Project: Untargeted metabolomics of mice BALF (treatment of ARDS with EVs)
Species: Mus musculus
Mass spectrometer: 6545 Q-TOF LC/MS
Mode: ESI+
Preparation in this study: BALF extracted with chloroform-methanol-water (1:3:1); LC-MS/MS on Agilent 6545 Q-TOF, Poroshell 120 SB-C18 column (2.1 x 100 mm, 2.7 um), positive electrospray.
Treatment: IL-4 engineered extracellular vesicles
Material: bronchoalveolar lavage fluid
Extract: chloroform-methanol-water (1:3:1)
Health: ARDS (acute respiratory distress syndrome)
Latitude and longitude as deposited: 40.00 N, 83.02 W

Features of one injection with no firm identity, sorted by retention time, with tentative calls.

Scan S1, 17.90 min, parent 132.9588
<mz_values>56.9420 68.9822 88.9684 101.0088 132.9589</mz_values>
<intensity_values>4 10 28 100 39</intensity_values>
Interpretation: Reads as inorganic or metal-containing ion. A better scan would help confirm this. Estimated probability 0.78.

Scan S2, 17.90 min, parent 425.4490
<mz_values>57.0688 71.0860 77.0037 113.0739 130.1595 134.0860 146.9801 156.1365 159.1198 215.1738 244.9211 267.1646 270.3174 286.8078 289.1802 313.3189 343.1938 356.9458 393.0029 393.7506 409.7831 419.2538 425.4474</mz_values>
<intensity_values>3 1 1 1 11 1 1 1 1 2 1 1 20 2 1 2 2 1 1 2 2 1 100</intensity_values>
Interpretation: Ion formula probably C27H57N2O+. Estimated probability 0.61.
Structure candidates for C27H56N2O [M+H]+, most likely first: 9-amino-N-octadecylnonanamide, CCCCCCCCCCCCCCCCCCNC(=O)CCCCCCCCN: 0.13 | 1-octadecyl-3-octylurea, CCCCCCCCCCCCCCCCCCNC(=O)NCCCCCCCC: 0.08 | 9-amino-N,N-di(nonyl)nonanamide, CCCCCCCCCN(CCCCCCCCC)C(=O)CCCCCCCCN: 0.03 | not listed: 0.76
Peaks: 425.4474 precursor | 270.3174 C18H40N+ | 130.1595 C8H20N+ | 71.0860 C5H11+

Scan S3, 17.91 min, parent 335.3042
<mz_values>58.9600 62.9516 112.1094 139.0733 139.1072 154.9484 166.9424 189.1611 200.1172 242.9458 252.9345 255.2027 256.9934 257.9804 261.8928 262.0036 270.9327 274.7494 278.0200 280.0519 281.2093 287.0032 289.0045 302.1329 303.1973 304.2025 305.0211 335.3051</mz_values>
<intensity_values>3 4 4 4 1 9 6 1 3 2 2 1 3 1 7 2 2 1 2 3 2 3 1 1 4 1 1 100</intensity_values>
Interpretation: Ion formula C19H40N2NaO+; adduct and structure open. This ion alone may not settle the call.

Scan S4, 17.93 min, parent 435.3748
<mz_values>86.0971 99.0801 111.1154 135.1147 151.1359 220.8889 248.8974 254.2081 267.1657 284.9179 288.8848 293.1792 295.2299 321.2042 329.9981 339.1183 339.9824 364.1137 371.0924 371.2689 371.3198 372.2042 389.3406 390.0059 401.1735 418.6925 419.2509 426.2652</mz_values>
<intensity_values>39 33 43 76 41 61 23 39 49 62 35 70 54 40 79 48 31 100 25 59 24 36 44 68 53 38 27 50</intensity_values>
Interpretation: Formula: undetermined. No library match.

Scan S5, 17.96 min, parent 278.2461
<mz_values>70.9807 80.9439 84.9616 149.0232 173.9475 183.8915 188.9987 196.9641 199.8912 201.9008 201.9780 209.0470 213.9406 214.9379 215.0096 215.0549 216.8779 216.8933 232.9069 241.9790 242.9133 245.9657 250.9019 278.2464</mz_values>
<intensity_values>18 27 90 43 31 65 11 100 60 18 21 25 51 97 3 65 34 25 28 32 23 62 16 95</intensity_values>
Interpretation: Ion formula C16H33NNaO+; adduct and structure open. This ion alone may not settle the call. Much of the strong signal is not assigned to this ion.

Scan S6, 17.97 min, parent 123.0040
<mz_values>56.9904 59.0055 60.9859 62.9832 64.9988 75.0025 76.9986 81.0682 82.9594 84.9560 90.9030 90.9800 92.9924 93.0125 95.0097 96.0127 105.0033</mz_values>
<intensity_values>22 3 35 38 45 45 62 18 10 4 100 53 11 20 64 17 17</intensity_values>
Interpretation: Reads as inorganic or metal-containing ion. A better scan would help confirm this. Estimated probability 0.72.

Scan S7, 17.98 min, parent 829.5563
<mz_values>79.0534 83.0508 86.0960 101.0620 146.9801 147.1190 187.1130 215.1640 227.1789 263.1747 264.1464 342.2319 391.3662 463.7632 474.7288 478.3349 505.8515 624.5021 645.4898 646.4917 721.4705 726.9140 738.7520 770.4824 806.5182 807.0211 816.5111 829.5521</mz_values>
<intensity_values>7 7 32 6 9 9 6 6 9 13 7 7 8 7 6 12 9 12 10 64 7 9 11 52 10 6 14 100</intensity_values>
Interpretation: Mass differences fit C3H9N to 770.4824. Formula: undetermined. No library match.

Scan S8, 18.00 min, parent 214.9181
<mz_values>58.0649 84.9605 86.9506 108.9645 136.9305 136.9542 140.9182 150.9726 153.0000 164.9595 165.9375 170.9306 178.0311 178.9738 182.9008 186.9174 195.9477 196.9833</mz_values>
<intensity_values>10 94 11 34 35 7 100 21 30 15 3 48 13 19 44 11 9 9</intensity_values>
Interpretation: Reads as inorganic or metal-containing ion. Estimated probability 0.80.

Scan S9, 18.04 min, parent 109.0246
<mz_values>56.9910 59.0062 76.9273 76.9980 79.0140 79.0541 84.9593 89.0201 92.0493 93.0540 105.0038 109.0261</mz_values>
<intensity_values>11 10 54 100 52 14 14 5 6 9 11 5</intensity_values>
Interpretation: Mass differences fit CH2O to 79.0140, CH4O to 76.9980. Formula: undetermined. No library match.

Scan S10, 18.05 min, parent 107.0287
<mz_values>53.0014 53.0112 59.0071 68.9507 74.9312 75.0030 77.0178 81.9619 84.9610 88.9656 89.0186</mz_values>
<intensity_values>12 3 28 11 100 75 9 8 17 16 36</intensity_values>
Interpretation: Mass differences fit H2O to 89.0186, CH4O to 75.0030. Formula: undetermined. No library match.

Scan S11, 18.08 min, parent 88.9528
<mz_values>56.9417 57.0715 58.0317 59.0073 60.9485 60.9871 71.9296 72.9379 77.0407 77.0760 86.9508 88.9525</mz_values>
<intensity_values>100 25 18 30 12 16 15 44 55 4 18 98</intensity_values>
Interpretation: Reads as inorganic or metal-containing ion. Estimated probability 0.80.

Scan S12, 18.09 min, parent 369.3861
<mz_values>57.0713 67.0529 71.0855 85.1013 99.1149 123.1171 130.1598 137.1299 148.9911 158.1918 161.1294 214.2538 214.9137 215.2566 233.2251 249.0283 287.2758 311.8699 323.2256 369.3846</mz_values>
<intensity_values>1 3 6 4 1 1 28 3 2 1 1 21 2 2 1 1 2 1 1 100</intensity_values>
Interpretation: Ion formula probably C23H49N2O+. A better scan would help confirm this. Estimated probability 0.84.
Peaks: 369.3846 precursor | 214.2538 C14H32N+ | 130.1598 C8H20N+ | 85.1013 C6H13+ | 71.0855 C5H11+

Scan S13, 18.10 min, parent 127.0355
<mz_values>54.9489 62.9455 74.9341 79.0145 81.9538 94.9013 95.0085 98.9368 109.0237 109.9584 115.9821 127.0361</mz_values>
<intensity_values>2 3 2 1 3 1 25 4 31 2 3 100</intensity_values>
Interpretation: Probably not a sample metabolite as such: magnesium adduct ion, MgC3H7N2O2+. A better scan would help confirm this. Estimated probability 0.59.

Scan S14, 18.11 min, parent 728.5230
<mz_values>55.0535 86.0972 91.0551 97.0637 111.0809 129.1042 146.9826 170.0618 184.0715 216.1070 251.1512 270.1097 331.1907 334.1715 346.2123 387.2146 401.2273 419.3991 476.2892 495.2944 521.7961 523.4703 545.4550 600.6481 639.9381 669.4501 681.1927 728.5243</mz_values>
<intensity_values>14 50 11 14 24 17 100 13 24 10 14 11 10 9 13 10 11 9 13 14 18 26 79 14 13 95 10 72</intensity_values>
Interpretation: C38H76NNaO8P+; most likely C38H76NO8P as [M+Na]+. No structure assigned. Likely class: Glycerophospholipids. Estimated probability 0.75.
Peaks: 728.5243 precursor | 669.4501 C35H67NaO8P+ (C3H9N lost) | 401.2273 C17H38O8P+ | 331.1907 C20H27O4+ | 251.1512 C14H21NO3+• | 146.9826 C2H5NaO4P+ | 111.0809 C7H11O+ | 91.0551 C7H7+ | 86.0972 C5H12N+ | 55.0535 C4H7+

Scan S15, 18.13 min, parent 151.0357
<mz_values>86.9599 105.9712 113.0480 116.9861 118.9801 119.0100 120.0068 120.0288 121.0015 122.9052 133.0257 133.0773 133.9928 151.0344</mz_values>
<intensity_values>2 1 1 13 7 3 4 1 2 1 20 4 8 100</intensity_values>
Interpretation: Mass differences fit H2O to 133.0257, CH4O to 119.0100. Formula: undetermined. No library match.

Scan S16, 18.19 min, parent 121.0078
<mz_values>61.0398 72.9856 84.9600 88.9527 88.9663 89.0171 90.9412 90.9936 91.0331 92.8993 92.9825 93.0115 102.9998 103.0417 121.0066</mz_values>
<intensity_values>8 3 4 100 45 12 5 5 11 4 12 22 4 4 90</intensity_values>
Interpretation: Reads as inorganic or metal-containing ion. A better scan would help confirm this. Estimated probability 0.70.

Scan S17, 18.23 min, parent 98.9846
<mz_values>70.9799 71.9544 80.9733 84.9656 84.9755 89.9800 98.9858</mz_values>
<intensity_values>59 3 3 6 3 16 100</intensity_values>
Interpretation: Reads as inorganic or metal-containing ion. A better scan would help confirm this. Estimated probability 0.78.

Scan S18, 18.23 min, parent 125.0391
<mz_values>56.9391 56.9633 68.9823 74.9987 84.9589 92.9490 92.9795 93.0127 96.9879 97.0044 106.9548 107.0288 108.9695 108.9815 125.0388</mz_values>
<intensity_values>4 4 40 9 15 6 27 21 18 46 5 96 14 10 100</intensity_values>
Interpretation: Probably not a sample metabolite as such: aluminium adduct ion, AlC2H10O4+. Estimated probability 0.79.

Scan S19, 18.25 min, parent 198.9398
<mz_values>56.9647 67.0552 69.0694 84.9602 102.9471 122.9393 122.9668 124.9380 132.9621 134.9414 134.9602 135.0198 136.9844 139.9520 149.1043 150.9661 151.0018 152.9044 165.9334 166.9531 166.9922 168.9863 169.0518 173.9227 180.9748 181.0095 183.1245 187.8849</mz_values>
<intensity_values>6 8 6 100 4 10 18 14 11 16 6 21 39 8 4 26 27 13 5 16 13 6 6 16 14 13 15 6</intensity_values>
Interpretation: Mass differences fit C2H2O3 to 124.9380. Formula: undetermined. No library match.
